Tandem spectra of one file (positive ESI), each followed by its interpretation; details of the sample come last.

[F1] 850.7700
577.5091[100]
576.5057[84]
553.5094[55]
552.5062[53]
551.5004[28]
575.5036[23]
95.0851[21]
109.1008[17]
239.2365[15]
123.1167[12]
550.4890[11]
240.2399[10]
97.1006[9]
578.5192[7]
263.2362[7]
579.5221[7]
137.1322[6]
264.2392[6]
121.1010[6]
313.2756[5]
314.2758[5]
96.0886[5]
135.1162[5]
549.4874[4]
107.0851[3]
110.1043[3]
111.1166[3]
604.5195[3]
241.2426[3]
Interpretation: The ion is C53H102NO6+. The selected precursor is its M+2 isotope peak. RT 27.9 min.

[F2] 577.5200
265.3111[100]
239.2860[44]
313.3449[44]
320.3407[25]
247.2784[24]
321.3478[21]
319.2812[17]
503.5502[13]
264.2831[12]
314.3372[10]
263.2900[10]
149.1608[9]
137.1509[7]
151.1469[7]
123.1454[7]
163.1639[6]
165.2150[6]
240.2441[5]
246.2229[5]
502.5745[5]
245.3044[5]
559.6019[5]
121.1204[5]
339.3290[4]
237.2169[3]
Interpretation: The ion is C37H69O4+. A better scan would help confirm this. RT 27.9 min.

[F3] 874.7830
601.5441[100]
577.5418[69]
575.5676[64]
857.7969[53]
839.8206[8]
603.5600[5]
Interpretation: The ion is C55H104NO6+. A better scan would help confirm this. RT 27.9 min.
Fragment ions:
  601.5441 = C39H71NO3+•

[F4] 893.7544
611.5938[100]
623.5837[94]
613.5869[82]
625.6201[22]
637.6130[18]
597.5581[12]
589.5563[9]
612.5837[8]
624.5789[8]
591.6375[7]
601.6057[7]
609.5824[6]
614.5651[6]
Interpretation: Likely formula C56H102O6 ([M+Na]+, ion C56H102NaO6+). A better scan would help confirm this. RT 28.1 min.
Fragment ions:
  637.6130 = C41H81O4+
  613.5869 = C40H78NaO2+
  611.5938 = C39H79O4+
  609.5824 = C39H77O4+
  589.5563 = C39H73O3+

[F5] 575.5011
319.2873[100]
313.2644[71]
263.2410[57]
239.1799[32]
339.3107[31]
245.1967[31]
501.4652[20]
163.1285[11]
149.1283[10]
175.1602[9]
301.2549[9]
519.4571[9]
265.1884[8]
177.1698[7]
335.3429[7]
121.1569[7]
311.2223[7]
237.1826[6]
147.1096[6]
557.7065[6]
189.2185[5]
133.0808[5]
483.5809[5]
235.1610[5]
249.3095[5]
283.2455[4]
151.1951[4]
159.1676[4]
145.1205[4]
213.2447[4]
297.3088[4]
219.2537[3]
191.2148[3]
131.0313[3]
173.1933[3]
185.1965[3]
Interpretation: The ion is C37H67O4+. A better scan would help confirm this. RT 27.9 min.

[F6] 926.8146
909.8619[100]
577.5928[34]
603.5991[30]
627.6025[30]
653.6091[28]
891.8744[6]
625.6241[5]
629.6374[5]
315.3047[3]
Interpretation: The ion is C59H108NO6+. A better scan would help confirm this. RT 28.0 min.

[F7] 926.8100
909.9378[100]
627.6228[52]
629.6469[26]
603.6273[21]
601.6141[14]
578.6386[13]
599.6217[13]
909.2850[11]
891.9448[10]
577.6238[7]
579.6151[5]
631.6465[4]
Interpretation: The ion is C59H108NO6+. A better scan would help confirm this. RT 27.9 min.

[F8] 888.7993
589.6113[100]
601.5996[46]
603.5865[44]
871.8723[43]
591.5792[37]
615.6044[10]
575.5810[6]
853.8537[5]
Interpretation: Tentative composition C56H106NO6+. A better scan would help confirm this. RT 28.0 min.

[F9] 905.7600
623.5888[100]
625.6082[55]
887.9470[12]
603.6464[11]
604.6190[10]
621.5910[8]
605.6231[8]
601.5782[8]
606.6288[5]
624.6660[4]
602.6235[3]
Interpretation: Tentative composition C59H101O6+. A better scan would help confirm this. RT 27.8 min.

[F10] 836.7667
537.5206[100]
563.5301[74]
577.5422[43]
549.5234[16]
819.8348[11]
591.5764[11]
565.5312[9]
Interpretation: Tentative composition C52H102NO6+. A better scan would help confirm this. RT 27.9 min.

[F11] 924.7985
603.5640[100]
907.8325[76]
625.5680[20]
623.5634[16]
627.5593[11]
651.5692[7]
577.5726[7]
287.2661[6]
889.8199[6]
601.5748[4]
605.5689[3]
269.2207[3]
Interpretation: Tentative composition C59H106NO6+. A better scan would help confirm this. RT 27.7 min.

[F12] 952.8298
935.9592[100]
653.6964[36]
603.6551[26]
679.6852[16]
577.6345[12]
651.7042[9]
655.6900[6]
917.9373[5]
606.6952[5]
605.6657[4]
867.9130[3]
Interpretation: Tentative composition C61H110NO6+. Much of the strong signal is not assigned to this ion. RT 28.0 min.

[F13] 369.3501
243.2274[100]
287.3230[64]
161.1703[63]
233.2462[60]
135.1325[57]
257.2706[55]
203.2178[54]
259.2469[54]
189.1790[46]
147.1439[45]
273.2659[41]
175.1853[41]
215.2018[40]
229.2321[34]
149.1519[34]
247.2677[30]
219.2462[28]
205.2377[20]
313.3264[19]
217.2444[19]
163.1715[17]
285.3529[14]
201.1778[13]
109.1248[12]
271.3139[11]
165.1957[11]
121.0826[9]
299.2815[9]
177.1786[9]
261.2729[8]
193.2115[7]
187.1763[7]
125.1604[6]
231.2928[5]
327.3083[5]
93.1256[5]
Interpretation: Tentative composition C27H45+. A better scan would help confirm this. Much of the strong signal is not assigned to this ion. RT 27.9 min.

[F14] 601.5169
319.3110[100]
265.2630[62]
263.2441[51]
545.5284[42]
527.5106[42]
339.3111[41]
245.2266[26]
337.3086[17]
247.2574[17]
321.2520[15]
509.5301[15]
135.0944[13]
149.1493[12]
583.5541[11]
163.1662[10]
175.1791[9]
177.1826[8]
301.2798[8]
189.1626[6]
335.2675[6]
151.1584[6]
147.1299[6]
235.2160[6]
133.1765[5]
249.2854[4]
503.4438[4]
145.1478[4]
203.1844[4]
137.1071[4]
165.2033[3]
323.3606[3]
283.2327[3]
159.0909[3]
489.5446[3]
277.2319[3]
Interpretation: Tentative composition C39H69O4+. RT 27.8 min.

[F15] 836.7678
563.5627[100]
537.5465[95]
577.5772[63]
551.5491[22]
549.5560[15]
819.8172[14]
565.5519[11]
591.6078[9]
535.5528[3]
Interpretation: Tentative composition C52H102NO6+. A better scan would help confirm this. RT 28.0 min.
Fragment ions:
  591.6078 = C40H79O2+
  565.5519 = C37H73O3+

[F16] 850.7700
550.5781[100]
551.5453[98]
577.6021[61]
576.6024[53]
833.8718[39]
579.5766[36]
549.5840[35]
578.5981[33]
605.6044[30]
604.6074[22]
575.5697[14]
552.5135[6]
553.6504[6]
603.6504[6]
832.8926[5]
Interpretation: Tentative composition C53H102NO6+. The selected precursor is its M+2 isotope peak. RT 27.7 min.

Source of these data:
MS platform: LTQ Velos ETD
Method: LC-MS/MS lipidomics positive mode
Run type: pooled QC
Project: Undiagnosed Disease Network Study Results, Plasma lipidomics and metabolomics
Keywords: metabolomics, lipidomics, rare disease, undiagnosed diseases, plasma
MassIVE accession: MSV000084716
